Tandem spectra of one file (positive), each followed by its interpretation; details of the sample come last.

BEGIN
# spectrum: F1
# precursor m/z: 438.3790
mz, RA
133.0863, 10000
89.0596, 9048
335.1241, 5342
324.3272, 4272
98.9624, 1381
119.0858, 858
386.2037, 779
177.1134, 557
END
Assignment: By mass alone: 119.0858 C9H11+, 89.0596 C4H9O2+. Commonly read as 89.0596 (polyethylene glycol unit), though other structures fit.

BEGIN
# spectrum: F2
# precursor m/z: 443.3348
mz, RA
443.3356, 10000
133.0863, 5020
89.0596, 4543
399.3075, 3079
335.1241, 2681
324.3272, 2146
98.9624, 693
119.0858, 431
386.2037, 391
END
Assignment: By mass alone: 119.0858 C9H11+, 89.0596 C4H9O2+. Commonly read as 89.0596 (polyethylene glycol unit), though other structures fit.

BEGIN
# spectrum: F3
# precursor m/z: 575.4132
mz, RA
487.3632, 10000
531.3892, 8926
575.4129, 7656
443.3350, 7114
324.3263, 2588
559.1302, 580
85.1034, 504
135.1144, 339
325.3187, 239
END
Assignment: Unassigned.

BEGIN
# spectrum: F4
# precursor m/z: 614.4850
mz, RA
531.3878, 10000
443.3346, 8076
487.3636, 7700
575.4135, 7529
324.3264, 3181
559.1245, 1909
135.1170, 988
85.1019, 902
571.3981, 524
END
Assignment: By mass alone: 135.1170 C10H15+, 85.1019 C6H13+.

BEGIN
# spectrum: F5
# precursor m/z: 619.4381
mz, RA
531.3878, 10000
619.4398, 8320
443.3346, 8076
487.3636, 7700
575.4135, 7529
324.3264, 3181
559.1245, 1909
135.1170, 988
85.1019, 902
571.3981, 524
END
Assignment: By mass alone: 135.1170 C10H15+, 85.1019 C6H13+.

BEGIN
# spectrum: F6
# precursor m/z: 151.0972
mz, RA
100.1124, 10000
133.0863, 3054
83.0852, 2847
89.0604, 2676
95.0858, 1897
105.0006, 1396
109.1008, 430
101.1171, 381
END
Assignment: C6H15O4+; most likely C6H14O4 as [M+H]+. No structure assigned. Much of the strong signal is not assigned to this ion.

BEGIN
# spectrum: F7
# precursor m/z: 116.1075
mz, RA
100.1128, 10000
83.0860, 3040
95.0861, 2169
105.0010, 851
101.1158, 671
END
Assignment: Ion formula C6H14NO+; adduct and structure open.

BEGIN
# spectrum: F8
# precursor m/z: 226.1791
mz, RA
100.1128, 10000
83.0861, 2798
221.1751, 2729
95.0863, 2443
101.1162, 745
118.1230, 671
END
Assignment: By mass alone: 118.1230 C6H16NO+, 100.1128 C6H14N+, 95.0863 C7H11+, 83.0861 C6H11+.
